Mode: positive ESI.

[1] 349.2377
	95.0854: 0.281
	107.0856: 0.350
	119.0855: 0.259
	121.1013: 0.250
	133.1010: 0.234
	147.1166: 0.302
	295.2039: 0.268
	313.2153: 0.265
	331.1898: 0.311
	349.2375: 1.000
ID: Tentatively Alfadolone, CC12CC(=O)C3C(CCC4CC(O)CCC43C)C1CCC2C(=O)CO or a related isomer (C21H32O4, [M+H]+). tR 219 s.
Peak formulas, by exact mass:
95.0854 = C7H11+
107.0856 = C8H11+
119.0855 = C9H11+
121.1013 = C9H13+
133.1010 = C10H13+
147.1166 = C11H15+
313.2153 = C21H29O2+ (loss of 2 H2O)
349.2375 = C21H33O4+ precursor
Structure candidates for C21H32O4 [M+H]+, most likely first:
Alfadolone, CC12CC(=O)C3C(CCC4CC(O)CCC43C)C1CCC2C(=O)CO, p=0.32
CC1(O)CCC2C(CCC3C2C(=O)CC2(C)C(C(=O)CO)CCC32)C1, p=0.07
CC12CC(=O)C3C(CCC4CC(O)CCC43C)C1CCC2CC(=O)O, p=0.07
CC(=O)C1CCC2C3CCC4CC(O)C(O)CC4(C)C3C(=O)CC12C, p=0.05
none of these, p=0.49

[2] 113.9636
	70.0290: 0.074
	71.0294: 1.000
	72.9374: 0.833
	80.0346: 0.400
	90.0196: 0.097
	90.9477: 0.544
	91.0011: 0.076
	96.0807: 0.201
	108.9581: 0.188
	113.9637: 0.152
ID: Likely iron adduct ion: FeC2H4NO+. A better scan would help confirm this. tR 219 s.

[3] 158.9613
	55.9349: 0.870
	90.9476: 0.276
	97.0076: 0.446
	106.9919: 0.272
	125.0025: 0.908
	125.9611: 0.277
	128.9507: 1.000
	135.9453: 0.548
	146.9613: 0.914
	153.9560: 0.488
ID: Likely inorganic or metal-containing ion. tR 219 s.

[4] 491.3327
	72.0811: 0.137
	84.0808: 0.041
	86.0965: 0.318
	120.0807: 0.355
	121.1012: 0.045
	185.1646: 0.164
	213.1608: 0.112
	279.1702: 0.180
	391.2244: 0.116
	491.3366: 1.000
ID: Low-mass fragments fit 121.1012 C9H13+, 120.0807 C8H10N+, 86.0965 C5H12N+, 84.0808 C5H10N+, 72.0811 C4H10N+. No formula scored well. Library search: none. tR 219 s.

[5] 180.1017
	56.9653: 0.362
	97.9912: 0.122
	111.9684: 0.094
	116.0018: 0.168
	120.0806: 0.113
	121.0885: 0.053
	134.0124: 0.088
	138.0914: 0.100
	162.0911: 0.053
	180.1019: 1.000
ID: The ion is C10H14NO2+. tR 219 s.

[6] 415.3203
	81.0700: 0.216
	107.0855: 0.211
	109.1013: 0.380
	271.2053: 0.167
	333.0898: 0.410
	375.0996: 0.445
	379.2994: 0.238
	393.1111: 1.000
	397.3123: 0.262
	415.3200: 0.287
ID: The ion is C27H43O3+. tR 220 s.

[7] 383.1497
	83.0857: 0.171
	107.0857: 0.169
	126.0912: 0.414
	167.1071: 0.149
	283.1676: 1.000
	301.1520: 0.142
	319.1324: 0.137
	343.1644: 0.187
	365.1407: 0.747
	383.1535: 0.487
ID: Neutral losses: H2O to 365.1407. Low-mass fragments fit 107.0857 C8H11+, 83.0857 C6H11+. No formula scored well. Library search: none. tR 220 s.

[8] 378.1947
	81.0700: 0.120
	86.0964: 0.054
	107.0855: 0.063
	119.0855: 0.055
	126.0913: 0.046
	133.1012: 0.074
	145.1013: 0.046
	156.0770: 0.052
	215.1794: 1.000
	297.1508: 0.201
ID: Low-mass fragments fit 133.1012 C10H13+, 119.0855 C9H11+, 107.0855 C8H11+, 86.0964 C5H12N+, 81.0700 C6H9+. No formula scored well. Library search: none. tR 221 s.

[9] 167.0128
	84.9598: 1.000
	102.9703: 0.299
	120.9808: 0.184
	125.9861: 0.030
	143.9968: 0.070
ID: Likely inorganic or metal-containing ion. tR 222 s.

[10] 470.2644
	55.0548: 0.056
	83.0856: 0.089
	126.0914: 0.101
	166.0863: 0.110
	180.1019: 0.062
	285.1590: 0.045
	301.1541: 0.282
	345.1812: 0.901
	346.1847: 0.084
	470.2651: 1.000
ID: Ion formula probably C26H36N3O5+. May be an in-source fragment. tR 222 s.
Peak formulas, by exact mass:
55.0548 = C4H7+
83.0856 = C6H11+
126.0914 = C7H12NO+
166.0863 = C9H12NO2+
180.1019 = C10H14NO2+
285.1590 = C17H21N2O2+ (loss of C9H15NO3)
301.1541 = C17H21N2O3+ (loss of C9H15NO2)
345.1812 = C19H25N2O4+ (loss of C7H11NO)
470.2651 = C26H36N3O5+ precursor

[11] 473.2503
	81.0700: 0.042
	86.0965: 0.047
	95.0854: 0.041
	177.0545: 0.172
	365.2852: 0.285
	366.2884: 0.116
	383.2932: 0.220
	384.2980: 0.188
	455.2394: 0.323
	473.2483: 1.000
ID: Neutral losses: H2O to 455.2394. Low-mass fragments fit 95.0854 C7H11+, 86.0965 C5H12N+, 81.0700 C6H9+. No formula scored well. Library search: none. tR 223 s.

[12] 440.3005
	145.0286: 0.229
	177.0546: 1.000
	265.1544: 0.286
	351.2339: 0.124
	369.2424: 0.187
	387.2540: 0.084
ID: C24H42NO6+; most likely C24H38O6 as [M+NH4]+. No structure assigned. A better scan would help confirm this. tR 223 s.
Peak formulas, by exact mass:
145.0286 = C9H5O2+
177.0546 = C10H9O3+
351.2339 = C24H31O2+ (loss of H11NO4)
369.2424 = C24H33O3+ (loss of H9NO3)
387.2540 = C24H35O4+ (loss of 2 H2O + NH3)

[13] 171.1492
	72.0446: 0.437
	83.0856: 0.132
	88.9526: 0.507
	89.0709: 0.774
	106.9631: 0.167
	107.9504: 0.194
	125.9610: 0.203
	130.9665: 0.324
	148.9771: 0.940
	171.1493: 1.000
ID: Ion formula probably C9H19N2O+. Some main peaks are unassigned, so the spectrum may be mixed. tR 224 s.

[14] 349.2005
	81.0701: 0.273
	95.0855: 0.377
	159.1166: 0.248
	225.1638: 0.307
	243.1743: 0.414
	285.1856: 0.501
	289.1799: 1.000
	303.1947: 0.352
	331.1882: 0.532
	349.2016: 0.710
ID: C20H29O5+; most likely C20H28O5 as [M+H]+. No structure assigned. tR 224 s.
Peak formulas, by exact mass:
81.0701 = C6H9+
95.0855 = C7H11+
159.1166 = C12H15+ (loss of C8H14O5)
225.1638 = C17H21+ (loss of C3H8O5)
243.1743 = C17H23O+ (loss of C3H6O4)
285.1856 = C19H25O2+ (loss of CH2O2 + H2O)
289.1799 = C18H25O3+ (loss of C2H4O2)
303.1947 = C19H27O3+ (loss of CH2O2)
349.2016 = C20H29O5+ precursor
Structure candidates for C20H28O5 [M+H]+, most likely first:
CC(=O)OC1CCC2(C)C(C1)CC1OC3OC(=O)C4(C)CCC2C1C34, p=0.05
Gibberellin A53, C=C1CC23CC1(O)CCC2C1(C)CCCC(C)(C(=O)O)C1C3C(=O)O, p=0.05
none of these, p=0.90

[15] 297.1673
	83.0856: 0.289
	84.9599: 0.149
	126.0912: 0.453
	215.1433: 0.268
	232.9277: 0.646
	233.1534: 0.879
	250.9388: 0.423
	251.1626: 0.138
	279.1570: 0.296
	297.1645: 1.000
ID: Neutral losses: H2O to 279.1570, CH2O2 to 251.1626. Low-mass fragments fit 83.0856 C6H11+. No formula scored well. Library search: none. tR 224 s.

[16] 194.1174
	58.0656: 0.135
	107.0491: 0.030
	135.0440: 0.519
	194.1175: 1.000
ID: Tentatively (4-carboxyphenyl)methyl-trimethylazanium, C[N+](C)(C)Cc1ccc(C(=O)O)cc1 (C11H16NO2, [M]+). tR 224 s.
Peak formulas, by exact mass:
58.0656 = C3H8N+ (loss of C8H8O2)
107.0491 = C7H7O+ (loss of C4H9NO)
135.0440 = C8H7O2+ (loss of C3H9N)
194.1175 = C11H16NO2+ precursor
Structure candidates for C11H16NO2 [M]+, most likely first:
(4-carboxyphenyl)methyl-trimethylazanium, C[N+](C)(C)Cc1ccc(C(=O)O)cc1, p=0.58
(3-carboxyphenyl)methyl-trimethylazanium, C[N+](C)(C)Cc1cccc(C(=O)O)c1, p=0.06
none of these, p=0.36

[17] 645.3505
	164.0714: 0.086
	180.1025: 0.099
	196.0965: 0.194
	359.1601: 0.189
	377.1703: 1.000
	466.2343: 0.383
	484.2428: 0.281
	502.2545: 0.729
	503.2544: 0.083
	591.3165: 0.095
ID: C33H49N4O9+; most likely C33H48N4O9 as [M+H]+. No structure assigned. tR 225 s.
Peak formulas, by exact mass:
164.0714 = C9H10NO2+
180.1025 = C10H14NO2+
196.0965 = C10H14NO3+
359.1601 = C19H23N2O5+
377.1703 = C19H25N2O6+
466.2343 = C26H32N3O5+ (loss of C7H17NO4)
484.2428 = C26H34N3O6+ (loss of C7H15NO3)
502.2545 = C26H36N3O7+ (loss of C7H13NO2)
503.2544 = C30H35N2O5+ (loss of C3H14N2O4)
591.3165 = C33H43N4O6+ (loss of 3 H2O)

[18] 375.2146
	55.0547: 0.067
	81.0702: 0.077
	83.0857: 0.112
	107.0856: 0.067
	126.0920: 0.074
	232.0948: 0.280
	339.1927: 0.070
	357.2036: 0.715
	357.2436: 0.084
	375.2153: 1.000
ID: C20H32NaO5+; most likely C20H32O5 as [M+Na]+. No structure assigned. tR 227 s.
Peak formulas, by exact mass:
55.0547 = C4H7+
81.0702 = C6H9+
83.0857 = C6H11+
107.0856 = C8H11+
357.2036 = C20H30NaO4+ (loss of H2O)
375.2153 = C20H32NaO5+ precursor
Structure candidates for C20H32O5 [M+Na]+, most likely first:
PGI2, CCCCCC(O)C=CC1C(O)CC2OC(=CCCCC(=O)O)CC21, p=0.13
PGD2 (LMFA03010004), CCCCCC(O)C=CC1C(=O)CC(O)C1CC=CCCCC(=O)O, p=0.06
Prostaglandin H2, CCCCCC(O)C=CC1C2CC(OO2)C1CC=CCCCC(=O)O, p=0.04
Prostaglandin E2, CCCCCC(O)C=CC1C(O)CC(=O)C1CC=CCCCC(=O)O, p=0.03
none of these, p=0.74

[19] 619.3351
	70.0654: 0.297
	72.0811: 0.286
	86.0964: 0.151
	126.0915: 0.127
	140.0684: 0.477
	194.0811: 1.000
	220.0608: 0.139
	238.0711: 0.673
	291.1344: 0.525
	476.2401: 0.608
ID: Low-mass fragments fit 126.0915 C7H12NO+, 86.0964 C5H12N+, 72.0811 C4H10N+, 70.0654 C4H8N+. No formula scored well. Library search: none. tR 227 s.

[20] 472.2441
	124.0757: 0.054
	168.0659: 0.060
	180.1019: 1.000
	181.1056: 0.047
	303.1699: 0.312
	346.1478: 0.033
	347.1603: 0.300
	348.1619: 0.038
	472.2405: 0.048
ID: Ion formula probably C25H34N3O6+. This ion alone may not settle the call. tR 227 s.
Peak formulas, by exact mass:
124.0757 = C7H10NO+
168.0659 = C8H10NO3+
180.1019 = C10H14NO2+
303.1699 = C17H23N2O3+ (loss of C8H11NO3)
347.1603 = C18H23N2O5+ (loss of C7H11NO)
472.2405 = C25H34N3O6+ precursor

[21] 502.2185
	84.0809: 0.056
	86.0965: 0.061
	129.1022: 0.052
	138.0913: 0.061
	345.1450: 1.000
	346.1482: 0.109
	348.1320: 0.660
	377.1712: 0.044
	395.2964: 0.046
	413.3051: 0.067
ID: Low-mass fragments fit 86.0965 C5H12N+, 84.0809 C5H10N+. Ranked ion formulas (unconfirmed): C25H32N3O8+ (85% of fragment height). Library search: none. tR 230 s.

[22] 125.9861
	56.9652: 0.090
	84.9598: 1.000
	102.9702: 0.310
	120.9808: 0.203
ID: Likely calcium adduct ion: CaC3H4NO2+. tR 231 s.

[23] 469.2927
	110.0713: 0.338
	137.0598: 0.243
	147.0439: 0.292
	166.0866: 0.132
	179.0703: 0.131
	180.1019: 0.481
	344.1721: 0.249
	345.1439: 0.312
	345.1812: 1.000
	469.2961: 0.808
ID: No formula scored well. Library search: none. tR 233 s.

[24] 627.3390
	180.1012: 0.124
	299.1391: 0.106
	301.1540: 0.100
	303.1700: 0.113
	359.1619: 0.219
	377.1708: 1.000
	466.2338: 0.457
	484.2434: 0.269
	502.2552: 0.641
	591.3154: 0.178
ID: Ion formula probably C33H47N4O8+. tR 235 s.
Peak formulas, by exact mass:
180.1012 = C10H14NO2+
299.1391 = C17H19N2O3+
301.1540 = C17H21N2O3+
303.1700 = C17H23N2O3+
359.1619 = C19H23N2O5+
377.1708 = C19H25N2O6+
466.2338 = C26H32N3O5+ (loss of C7H15NO3)
484.2434 = C26H34N3O6+ (loss of C7H13NO2)
502.2552 = C26H36N3O7+ (loss of C7H11NO)
591.3154 = C33H43N4O6+ (loss of 2 H2O)

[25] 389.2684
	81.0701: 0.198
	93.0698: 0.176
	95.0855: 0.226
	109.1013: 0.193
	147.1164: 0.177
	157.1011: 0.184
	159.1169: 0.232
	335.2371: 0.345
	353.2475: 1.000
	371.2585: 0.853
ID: Likely CC(CCC(=O)O)C1CCC2C3C(O)C(O)C4CC(O)CCC4(C)C3CC(O)C12C or a close isomer (C24H40O6, [M+H-2H2O]+). Likely class: Steroids and steroid derivatives. tR 235 s.
Peak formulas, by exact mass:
81.0701 = C6H9+
93.0698 = C7H9+
95.0855 = C7H11+
109.1013 = C8H13+
147.1164 = C11H15+
157.1011 = C12H13+
159.1169 = C12H15+
335.2371 = C24H31O+ (loss of 3 H2O)
353.2475 = C24H33O2+ (loss of 2 H2O)
371.2585 = C24H35O3+ (loss of H2O)
Structure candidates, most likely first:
3beta,7alpha,12alpha-Trihydroxychol-5-en-24-oic Acid, CC(CCC(=O)O)C1CCC2C3C(O)C=C4CC(O)CCC4(C)C3CC(O)C12C as [M+H-H2O]+, p=0.11
CC(CCC(=O)O)C1CCC2C3C(O)C(O)C4CC(O)CCC4(C)C3CC(O)C12C as [M+H-2H2O]+, p=0.05
CC(CCC(=O)O)C1CCC2C3C(=O)C(O)C4CC(O)CCC4(C)C3CCC12C as [M+H-H2O]+, p=0.04
none of these, p=0.80

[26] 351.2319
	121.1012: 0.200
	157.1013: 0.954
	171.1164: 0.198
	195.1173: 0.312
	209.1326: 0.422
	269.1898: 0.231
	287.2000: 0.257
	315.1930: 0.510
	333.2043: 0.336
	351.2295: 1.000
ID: Low-mass fragments fit 171.1164 C13H15+, 157.1013 C12H13+, 121.1012 C9H13+. No formula scored well. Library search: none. tR 236 s.

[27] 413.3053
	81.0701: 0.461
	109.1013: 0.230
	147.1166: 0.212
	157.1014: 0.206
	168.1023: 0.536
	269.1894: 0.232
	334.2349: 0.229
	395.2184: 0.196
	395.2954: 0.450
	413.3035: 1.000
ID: C27H41O3+; most likely C27H40O3 as [M+H]+. No structure assigned. tR 236 s.
Peak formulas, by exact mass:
81.0701 = C6H9+
109.1013 = C8H13+
147.1166 = C11H15+
157.1014 = C12H13+
269.1894 = C19H25O+ (loss of C8H16O2)
395.2954 = C27H39O2+ (loss of H2O)
413.3035 = C27H41O3+ precursor
Structure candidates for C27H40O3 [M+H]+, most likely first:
Calcipotriol, C=C1C(=CC=C2CCCC3(C)C2CCC3C(C)C=CC(O)C2CC2)CC(O)CC1O, p=0.41
C=C(CCC(C)C1CCC2C3=C(CC4CC421)C1(C)CCC(O)CC1C(=O)O3)C(C)C, p=0.03
CC(C)CC=CC1C(=O)OCC23CCC4C(CC=C5CC(O)CCC54C)C2CCC13 (in silico), p=0.03
none of these, p=0.53

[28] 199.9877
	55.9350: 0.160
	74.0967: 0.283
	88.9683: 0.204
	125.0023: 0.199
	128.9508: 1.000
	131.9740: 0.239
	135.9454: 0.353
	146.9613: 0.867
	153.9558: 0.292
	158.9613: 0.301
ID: Likely inorganic or metal-containing ion. tR 237 s.

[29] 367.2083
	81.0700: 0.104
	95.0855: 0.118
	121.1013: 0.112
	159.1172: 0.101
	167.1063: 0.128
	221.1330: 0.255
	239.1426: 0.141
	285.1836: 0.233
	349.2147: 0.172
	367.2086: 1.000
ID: Low-mass fragments fit 159.1172 C12H15+, 121.1013 C9H13+, 95.0855 C7H11+, 81.0700 C6H9+. No formula scored well. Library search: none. tR 237 s.

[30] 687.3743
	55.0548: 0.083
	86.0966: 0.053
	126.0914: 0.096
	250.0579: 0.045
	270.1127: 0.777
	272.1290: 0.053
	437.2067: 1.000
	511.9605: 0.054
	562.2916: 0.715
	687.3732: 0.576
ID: Low-mass fragments fit 86.0966 C5H12N+, 55.0548 C4H7+. No formula scored well. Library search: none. tR 237 s.

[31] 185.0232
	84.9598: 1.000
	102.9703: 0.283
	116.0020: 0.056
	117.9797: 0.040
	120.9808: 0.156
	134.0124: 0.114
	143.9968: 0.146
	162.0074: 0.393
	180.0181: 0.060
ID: Likely calcium adduct ion: CaC5H9N2O3+. tR 239 s.

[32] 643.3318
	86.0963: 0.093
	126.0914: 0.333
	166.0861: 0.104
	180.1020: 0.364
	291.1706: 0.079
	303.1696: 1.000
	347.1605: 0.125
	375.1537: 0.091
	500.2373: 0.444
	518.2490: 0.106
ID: C33H47N4O9+; most likely C33H46N4O9 as [M+H]+. No structure assigned. tR 240 s.
Peak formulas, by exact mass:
86.0963 = C5H12N+
126.0914 = C7H12NO+
166.0861 = C9H12NO2+
180.1020 = C10H14NO2+
291.1706 = C16H23N2O3+
303.1696 = C17H23N2O3+
347.1605 = C18H23N2O5+
375.1537 = C19H23N2O6+
500.2373 = C26H34N3O7+ (loss of C7H13NO2)
518.2490 = C26H36N3O8+ (loss of C7H11NO)

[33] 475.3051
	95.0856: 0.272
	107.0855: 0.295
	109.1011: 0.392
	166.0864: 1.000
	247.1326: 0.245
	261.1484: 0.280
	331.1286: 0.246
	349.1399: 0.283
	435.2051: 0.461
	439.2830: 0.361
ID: The ion is C28H43O6+. tR 241 s.
Peak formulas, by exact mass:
95.0856 = C7H11+
107.0855 = C8H11+
109.1011 = C8H13+
247.1326 = C15H19O3+
261.1484 = C16H21O3+
439.2830 = C28H39O4+ (loss of 2 H2O)

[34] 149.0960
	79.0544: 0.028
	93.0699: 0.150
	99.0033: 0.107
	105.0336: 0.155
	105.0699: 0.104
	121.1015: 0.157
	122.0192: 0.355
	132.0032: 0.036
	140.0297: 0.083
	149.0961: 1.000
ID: The ion is C10H13O+. tR 242 s.

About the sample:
Sample origin: Rattus norvegicus
MS platform: maXis
Run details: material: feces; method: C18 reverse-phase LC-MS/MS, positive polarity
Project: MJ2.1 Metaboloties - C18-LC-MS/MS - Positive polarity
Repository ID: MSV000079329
